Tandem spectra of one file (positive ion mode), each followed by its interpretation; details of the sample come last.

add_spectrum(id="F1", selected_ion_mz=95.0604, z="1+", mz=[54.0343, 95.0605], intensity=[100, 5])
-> Composition C5H7N2+; not identified further. Possibly formed in the source. Estimated probability 1.00. Retention 436 s. Collision energy 53.
Fragment ions: 54.0343 = C3H4N+ (C2H3N lost); 95.0605 = precursor

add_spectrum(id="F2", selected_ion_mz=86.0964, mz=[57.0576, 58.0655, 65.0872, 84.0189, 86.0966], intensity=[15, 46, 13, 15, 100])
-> C5H12N+; most likely C5H11N as [M+H]+. No structure assigned. Estimated probability 0.75. Retention 1315 s. Collision energy 53.
Fragment ions: 58.0655 = C3H8N+ (C2H4 lost); 86.0966 = precursor

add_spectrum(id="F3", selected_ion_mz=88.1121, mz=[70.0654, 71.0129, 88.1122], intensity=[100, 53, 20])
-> Composition C5H14N+; not identified further. The spectrum may be mixed. Retention 1186 s. Collision energy 53.

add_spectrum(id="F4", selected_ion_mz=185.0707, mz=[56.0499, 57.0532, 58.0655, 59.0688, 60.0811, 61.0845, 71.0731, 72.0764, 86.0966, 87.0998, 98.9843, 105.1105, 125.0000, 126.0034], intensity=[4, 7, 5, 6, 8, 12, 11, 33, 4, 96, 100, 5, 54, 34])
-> By mass alone: 60.0811 C3H10N+, 58.0655 C3H8N+. No confident formula. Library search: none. The spectrum may be mixed. Retention 878 s. Collision energy 53.

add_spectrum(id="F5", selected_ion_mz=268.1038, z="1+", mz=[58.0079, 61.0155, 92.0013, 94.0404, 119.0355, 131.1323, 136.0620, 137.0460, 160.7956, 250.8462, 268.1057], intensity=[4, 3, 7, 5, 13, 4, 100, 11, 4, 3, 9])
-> Likely Adenosine, Nc1ncnc2c1ncn2C1OC(CO)C(O)C1O (C10H13N5O4, [M+H]+). Estimated probability 0.83. Retention 744 s. Collision energy 53.
Chance of each structure for C10H13N5O4 [M+H]+: Adenosine, Nc1ncnc2c1ncn2C1OC(CO)C(O)C1O, p=83%; other, p=17%
Fragment ions: 94.0404 = C4H4N3+; 119.0355 = C5H3N4+; 136.0620 = C5H6N5+ protonated adenine; 137.0460 = C5H5N4O+; 268.1057 = precursor

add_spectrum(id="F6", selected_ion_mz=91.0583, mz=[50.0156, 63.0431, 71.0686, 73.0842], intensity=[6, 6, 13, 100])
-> Composition C3H8NO2+; not identified further. What was isolated is the M+1 isotope of that ion. Retention 1315 s. Collision energy 53.

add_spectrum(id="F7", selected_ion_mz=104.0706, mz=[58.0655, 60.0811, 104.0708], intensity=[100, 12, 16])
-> C4H10NO2+; most likely C4H9NO2 as [M+H]+. No structure assigned. Estimated probability 0.71. Retention 1919 s. Collision energy 53.
Chance of each structure for C4H9NO2 [M+H]+: Dimethylglycine, CN(C)CC(=O)O, p=27%; N-Ethylglycine, CCNCC(=O)O, p=5%; 3-amino-1-hydroxybutan-2-one, CC(N)C(=O)CO, p=4%; other, p=64%
Fragment ions: 58.0655 = C3H8N+ (CH2O2 lost); 60.0811 = C3H10N+ (CO2 lost); 104.0708 = precursor

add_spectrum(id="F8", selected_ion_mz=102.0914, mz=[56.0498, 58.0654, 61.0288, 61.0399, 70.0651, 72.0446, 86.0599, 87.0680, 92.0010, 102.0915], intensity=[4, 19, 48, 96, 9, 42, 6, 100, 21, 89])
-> Composition C5H12NO+; not identified further. The spectrum may be mixed. Retention 1148 s. Collision energy 53.

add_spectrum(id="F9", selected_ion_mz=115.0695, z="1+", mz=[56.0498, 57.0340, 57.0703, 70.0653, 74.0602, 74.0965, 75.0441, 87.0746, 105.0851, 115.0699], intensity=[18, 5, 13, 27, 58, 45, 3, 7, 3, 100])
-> Tentative composition C4H8N3O+. What was isolated is the M+1 isotope of that ion. Retention 1314 s. Collision energy 53.

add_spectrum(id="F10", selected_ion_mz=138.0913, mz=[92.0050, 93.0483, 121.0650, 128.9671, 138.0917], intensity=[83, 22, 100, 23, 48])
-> Composition C8H12NO+; not identified further. Retention 1382 s. Collision energy 53.

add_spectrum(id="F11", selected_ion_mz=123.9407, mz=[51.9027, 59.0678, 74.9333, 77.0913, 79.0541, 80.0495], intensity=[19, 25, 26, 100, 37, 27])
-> No confident formula. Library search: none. The spectrum may be mixed. Retention 1942 s. Collision energy 53.

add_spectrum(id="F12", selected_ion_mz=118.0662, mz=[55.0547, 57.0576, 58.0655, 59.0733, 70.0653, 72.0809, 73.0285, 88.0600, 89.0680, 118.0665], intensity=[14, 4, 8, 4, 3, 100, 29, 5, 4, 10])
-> No confident formula. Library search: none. The spectrum may be mixed. Retention 1080 s. Collision energy 53.

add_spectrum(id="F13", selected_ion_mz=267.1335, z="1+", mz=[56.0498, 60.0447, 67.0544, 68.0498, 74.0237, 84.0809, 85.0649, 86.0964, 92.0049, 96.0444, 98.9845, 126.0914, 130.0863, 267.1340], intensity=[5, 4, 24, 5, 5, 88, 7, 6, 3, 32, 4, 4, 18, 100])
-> C13H19N2O4+; most likely C13H18N2O4 as [M+H]+. No structure assigned. Class: Carboxylic acids and derivatives. Estimated probability 0.71. Retention 632 s. Collision energy 53.
Chance of each structure for C13H18N2O4 [M+H]+: CC(=O)NC(CCCCn1ccc(=O)cc1)C(=O)O (in silico), p=12%; CC(=O)NC(CCCC[n+]1cccc(O)c1)C(=O)[O-] (in silico), p=3%; other, p=85%
Fragment ions: 56.0498 = C3H6N+; 60.0447 = C2H6NO+; 67.0544 = C5H7+; 68.0498 = C4H6N+; 74.0237 = C2H4NO2+; 84.0809 = C5H10N+; 85.0649 = C5H9O+; 86.0964 = C5H12N+; 96.0444 = C5H6NO+; 126.0914 = C7H12NO+; 130.0863 = C6H12NO2+; 267.1340 = precursor

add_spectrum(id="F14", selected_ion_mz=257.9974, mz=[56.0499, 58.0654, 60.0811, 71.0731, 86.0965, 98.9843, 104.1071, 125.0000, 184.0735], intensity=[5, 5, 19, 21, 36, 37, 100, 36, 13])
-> By mass alone: 56.0499 C3H6N+. No confident formula. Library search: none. The spectrum may be mixed. Retention 810 s. Collision energy 53.

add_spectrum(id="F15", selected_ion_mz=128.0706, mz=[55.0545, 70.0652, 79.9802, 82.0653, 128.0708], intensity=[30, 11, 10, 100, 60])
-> C6H10NO2+; most likely C6H9NO2 as [M+H]+. No structure assigned. Estimated probability 0.78. Retention 1106 s. Collision energy 53.
Chance of each structure for C6H9NO2 [M+H]+: 4-Methylene-proline, C=C1CNC(C(=O)O)C1, p=24%; 2,3,4,5-tetrahydropyridine-2-carboxylic acid, O=C(O)C1CCCC=N1, p=9%; 4-methyl-2-pyrroline-5-carboxylic acid, CC1C=CNC1C(=O)O, p=6%; other, p=61%
Fragment ions: 55.0545 = C4H7+ (C2H3NO2 lost); 70.0652 = C4H8N+ (C2H2O2 lost); 82.0653 = C5H8N+ (CH2O2 lost); 128.0708 = precursor

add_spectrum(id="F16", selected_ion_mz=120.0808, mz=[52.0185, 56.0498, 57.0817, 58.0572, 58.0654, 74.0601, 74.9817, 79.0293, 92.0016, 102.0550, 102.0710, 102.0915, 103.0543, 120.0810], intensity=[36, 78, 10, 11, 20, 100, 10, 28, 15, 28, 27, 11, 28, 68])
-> Composition C8H10N+; not identified further. Possibly formed in the source. The spectrum may be mixed. Retention 1150 s. Collision energy 53.

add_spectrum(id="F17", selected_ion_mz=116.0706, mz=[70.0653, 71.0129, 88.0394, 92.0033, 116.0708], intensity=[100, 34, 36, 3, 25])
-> C5H10NO2+; most likely C5H9NO2 as [M+H]+. No structure assigned. Estimated probability 0.88. Retention 1645 s. Collision energy 53.
Chance of each structure for C5H9NO2 [M+H]+: Proline, O=C(O)C1CCCN1, p=41%; other, p=59%
Fragment ions: 70.0653 = C4H8N+ (CH2O2 lost); 71.0129 = C3H3O2+ (C2H7N lost); 88.0394 = C3H6NO2+ (C2H4 lost); 116.0708 = precursor

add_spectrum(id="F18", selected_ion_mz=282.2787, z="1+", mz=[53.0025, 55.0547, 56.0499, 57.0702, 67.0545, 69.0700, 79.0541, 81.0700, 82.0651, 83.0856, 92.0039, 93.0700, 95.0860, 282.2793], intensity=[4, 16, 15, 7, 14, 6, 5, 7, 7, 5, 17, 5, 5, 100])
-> Tentative composition C18H36NO+. Estimated probability 0.66. Retention 384 s. Collision energy 53.
Fragment ions: 53.0025 = C3HO+; 55.0547 = C4H7+; 56.0499 = C3H6N+; 57.0702 = C4H9+; 67.0545 = C5H7+; 69.0700 = C5H9+; 79.0541 = C6H7+; 81.0700 = C6H9+; 82.0651 = C5H8N+; 83.0856 = C6H11+; 93.0700 = C7H9+; 95.0860 = C7H11+; 282.2793 = precursor

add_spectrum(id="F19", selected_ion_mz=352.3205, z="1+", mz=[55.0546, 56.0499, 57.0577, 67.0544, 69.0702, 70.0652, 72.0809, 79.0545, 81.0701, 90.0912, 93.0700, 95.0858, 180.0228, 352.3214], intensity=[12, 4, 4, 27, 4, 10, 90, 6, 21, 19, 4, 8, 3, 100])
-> [M+H]+ of C22H41NO2; a weak lead is 2-(dimethylamino)ethyl (9Z,12Z)-octadeca-9,12-dienoate, CCCCCC=CCC=CCCCCCCCC(=O)OCCN(C)C or something close to it. Estimated probability 0.55. Retention 650 s. Collision energy 53.
Chance of each structure for C22H41NO2 [M+H]+: 2-(dimethylamino)ethyl (9Z,12Z)-octadeca-9,12-dienoate, CCCCCC=CCC=CCCCCCCCC(=O)OCCN(C)C, p=55%; N-(1-hydroxybutan-2-yl)octadeca-9,12-dienamide, CCCCCC=CCC=CCCCCCCCC(=O)NC(CC)CO, p=5%; other, p=40%
Fragment ions: 55.0546 = C4H7+; 56.0499 = C3H6N+; 67.0544 = C5H7+; 70.0652 = C4H8N+; 72.0809 = C4H10N+; 79.0545 = C6H7+; 81.0701 = C6H9+; 90.0912 = C4H12NO+; 93.0700 = C7H9+; 95.0858 = C7H11+; 352.3214 = precursor

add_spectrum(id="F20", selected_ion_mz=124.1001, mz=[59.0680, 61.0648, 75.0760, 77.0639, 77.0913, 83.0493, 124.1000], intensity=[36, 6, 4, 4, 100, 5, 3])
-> No confident formula. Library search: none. Retention 679 s. Collision energy 53.

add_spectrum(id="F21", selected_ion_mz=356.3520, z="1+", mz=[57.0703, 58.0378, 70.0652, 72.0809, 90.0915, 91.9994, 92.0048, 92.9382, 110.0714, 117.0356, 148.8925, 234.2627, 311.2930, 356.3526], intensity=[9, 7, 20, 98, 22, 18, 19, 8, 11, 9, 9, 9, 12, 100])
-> Composition C22H46NO2+; not identified further. This scan alone may not settle the call. Estimated probability 0.97. Retention 942 s. Collision energy 53.
Fragment ions: 57.0703 = C4H9+; 70.0652 = C4H8N+; 72.0809 = C4H10N+; 90.0915 = C4H12NO+; 356.3526 = precursor

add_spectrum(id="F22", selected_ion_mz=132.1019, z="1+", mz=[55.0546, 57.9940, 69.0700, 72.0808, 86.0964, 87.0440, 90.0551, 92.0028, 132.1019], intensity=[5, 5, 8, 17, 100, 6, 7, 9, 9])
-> [M+H]+ of C6H13NO2; a weak lead is Leucine, CC(C)CC(N)C(=O)O or something close to it. Class: Carboxylic acids and derivatives. Estimated probability 0.53. Retention 463 s. Collision energy 53.
Chance of each structure for C6H13NO2 [M+H]+: Leucine, CC(C)CC(N)C(=O)O, p=28%; Isoleucine, CCC(C)C(N)C(=O)O, p=9%; other, p=63%
Fragment ions: 55.0546 = C4H7+ (C2H7NO2 lost); 69.0700 = C5H9+ (CH5NO2 lost); 72.0808 = C4H10N+ (C2H4O2 lost); 86.0964 = C5H12N+ (CH2O2 lost); 87.0440 = C4H7O2+ (C2H7N lost); 90.0551 = C3H8NO2+ (C3H6 lost); 132.1019 = precursor

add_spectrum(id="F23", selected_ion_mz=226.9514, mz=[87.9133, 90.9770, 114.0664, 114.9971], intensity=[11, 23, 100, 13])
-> Reads as salt cluster ion (C3H3O6Na4+). This scan alone may not settle the call. Estimated probability 0.95. Retention 720 s. Collision energy 53.

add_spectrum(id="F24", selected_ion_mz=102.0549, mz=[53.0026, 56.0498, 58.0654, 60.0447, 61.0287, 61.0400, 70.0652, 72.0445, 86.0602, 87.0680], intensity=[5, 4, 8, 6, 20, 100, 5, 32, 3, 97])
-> C4H8NO2+; most likely C4H7NO2 as [M+H]+. No structure assigned. Much of the strong signal is not assigned to this ion. The spectrum may be mixed. Retention 1729 s. Collision energy 53.

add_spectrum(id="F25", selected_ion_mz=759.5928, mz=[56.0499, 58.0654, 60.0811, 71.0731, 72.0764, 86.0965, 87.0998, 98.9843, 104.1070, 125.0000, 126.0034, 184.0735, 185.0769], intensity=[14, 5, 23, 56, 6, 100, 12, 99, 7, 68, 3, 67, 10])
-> By mass alone: 104.1070 C5H14NO+, 86.0965 C5H12N+, 60.0811 C3H10N+, 58.0654 C3H8N+, 56.0499 C3H6N+. No confident formula. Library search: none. The spectrum may be mixed. Retention 506 s. Collision energy 53.

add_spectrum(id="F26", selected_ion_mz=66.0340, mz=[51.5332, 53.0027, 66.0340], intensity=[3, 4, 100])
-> Tentative composition C4H4N+. Another ion of the same compound would help confirm this. Retention 1508 s. Collision energy 53.

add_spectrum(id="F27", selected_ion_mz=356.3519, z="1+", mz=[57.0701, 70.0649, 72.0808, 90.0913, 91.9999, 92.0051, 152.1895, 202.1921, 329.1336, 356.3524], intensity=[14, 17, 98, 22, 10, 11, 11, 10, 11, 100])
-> C22H46NO2+; most likely C22H45NO2 as [M+H]+. No structure assigned. Class: Fatty Acyls. Estimated probability 0.88. Retention 1492 s. Collision energy 53.
Chance of each structure for C22H45NO2 [M+H]+: 2-(dimethylamino)ethyl octadecanoate, CCCCCCCCCCCCCCCCCC(=O)OCCN(C)C, p=21%; other, p=79%
Fragment ions: 57.0701 = C4H9+; 70.0649 = C4H8N+; 72.0808 = C4H10N+; 90.0913 = C4H12NO+; 356.3524 = precursor

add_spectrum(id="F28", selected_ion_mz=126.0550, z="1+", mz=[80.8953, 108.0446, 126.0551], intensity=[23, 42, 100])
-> C6H8NO2+; most likely C6H7NO2 as [M+H]+. No structure assigned. This scan alone may not settle the call. Estimated probability 0.91. Retention 757 s. Collision energy 53.
Chance of each structure for C6H7NO2 [M+H]+: 4-Aminocatechol, Nc1ccc(O)c(O)c1, p=6%; 3-aminobenzene-1,2-diol, Nc1cccc(O)c1O, p=4%; other, p=90%
Fragment ions: 108.0446 = C6H6NO+ (H2O lost); 126.0551 = precursor

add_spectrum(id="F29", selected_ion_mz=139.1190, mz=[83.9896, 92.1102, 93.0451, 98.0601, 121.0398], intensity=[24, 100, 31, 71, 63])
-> No confident formula. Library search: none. Retention 1923 s. Collision energy 53.

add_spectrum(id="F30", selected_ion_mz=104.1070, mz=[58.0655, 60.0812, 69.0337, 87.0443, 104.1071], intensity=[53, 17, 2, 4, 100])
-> [M]+ of C5H14NO; a weak lead is Choline, C[N+](C)(C)CCO or something close to it. Estimated probability 0.67. The spectrum may be mixed. Retention 1189 s. Collision energy 53.
Chance of each structure for C5H14NO [M]+: Choline, C[N+](C)(C)CCO, p=47%; other, p=53%
Fragment ions: 58.0655 = C3H8N+ (C2H6O lost); 60.0812 = C3H10N+ (C2H4O lost); 104.1071 = precursor

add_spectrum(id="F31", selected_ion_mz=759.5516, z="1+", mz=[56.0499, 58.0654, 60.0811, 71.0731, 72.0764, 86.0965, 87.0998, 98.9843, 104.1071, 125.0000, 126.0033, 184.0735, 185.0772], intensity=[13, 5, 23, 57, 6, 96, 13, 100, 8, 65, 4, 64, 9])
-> By mass alone: 104.1071 C5H14NO+, 86.0965 C5H12N+, 60.0811 C3H10N+, 56.0499 C3H6N+. No confident formula. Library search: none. The spectrum may be mixed. Retention 506 s. Collision energy 53.

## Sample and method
Acquired on: Thermo Q Exactive Orbitrap
Study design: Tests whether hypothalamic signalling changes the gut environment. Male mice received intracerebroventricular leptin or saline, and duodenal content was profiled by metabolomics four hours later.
Run type: pooled QC
Sample metadata: treatment group: Quality Control; chromatography: HILIC; Merck SeQuant ZIC-HILIC (150 x 2.1 mm, 5 µm); sample source: Quality Control; material: Duodenum
Project: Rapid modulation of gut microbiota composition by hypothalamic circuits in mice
